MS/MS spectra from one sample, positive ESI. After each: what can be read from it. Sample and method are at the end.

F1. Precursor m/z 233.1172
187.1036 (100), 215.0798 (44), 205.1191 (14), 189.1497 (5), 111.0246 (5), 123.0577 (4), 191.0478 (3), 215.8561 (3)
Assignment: Ion formula C14H17O3+; adduct and structure open. A better scan would help confirm this. Much of the strong signal is not assigned to this ion. Retention 5.9 min.

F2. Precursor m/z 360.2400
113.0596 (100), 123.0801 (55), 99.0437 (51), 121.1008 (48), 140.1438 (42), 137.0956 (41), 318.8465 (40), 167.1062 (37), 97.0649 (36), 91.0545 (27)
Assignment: By mass alone: 140.1438 C9H18N+, 121.1008 C9H13+, 113.0596 C6H9O2+, 97.0649 C6H9O+, 91.0545 C7H7+. Commonly read as 91.0545 (benzyl or tropylium), though other structures fit. Retention 6.0 min.

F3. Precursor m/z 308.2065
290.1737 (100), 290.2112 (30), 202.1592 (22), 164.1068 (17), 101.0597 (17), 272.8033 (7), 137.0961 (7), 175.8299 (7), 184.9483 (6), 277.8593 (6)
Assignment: By mass alone: 101.0597 C5H9O2+. Retention 5.8 min.

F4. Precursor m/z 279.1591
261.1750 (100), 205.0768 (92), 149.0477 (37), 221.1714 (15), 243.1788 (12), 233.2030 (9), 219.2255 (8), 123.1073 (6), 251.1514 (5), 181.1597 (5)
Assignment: Ion formula C16H23O4+; adduct and structure open. A better scan would help confirm this. Much of the strong signal is not assigned to this ion. Retention 6.0 min.

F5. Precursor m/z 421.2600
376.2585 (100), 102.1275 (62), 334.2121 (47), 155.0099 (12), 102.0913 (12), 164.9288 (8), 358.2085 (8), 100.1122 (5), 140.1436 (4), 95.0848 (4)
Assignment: By mass alone: 102.1275 C6H16N+, 102.0913 C5H12NO+, 100.1122 C6H14N+. Retention 5.9 min.

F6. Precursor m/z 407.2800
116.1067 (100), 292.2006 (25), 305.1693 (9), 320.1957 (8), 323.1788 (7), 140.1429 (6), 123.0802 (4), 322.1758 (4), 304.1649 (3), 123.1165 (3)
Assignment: By mass alone: 140.1429 C9H18N+, 116.1067 C6H14NO+. Retention 5.7 min.

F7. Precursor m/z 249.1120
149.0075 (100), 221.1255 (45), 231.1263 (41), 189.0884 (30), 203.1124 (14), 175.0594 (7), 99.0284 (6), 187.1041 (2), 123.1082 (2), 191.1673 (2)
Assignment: Ion formula C14H17O4+; adduct and structure open. A better scan would help confirm this. Much of the strong signal is not assigned to this ion. Retention 6.1 min.

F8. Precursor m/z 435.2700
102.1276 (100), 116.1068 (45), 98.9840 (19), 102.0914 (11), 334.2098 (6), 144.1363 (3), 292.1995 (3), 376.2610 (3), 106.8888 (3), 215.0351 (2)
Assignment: By mass alone: 116.1068 C6H14NO+, 102.1276 C6H16N+, 102.0914 C5H12NO+. Retention 5.9 min.

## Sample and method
Source: Homo sapiens
Acquired on: LTQ Orbitrap Velos
Study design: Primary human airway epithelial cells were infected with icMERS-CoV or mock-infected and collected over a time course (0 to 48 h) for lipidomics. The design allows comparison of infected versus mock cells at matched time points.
Sample metadata: method: lipidomics, positive mode, LTQ Orbitrap Velos, HSS T3 column; time: 36 h; material: primary human airway epithelial cells; extract: MPLEx chloroform/methanol, organic phase; treatment: mock infection
Study: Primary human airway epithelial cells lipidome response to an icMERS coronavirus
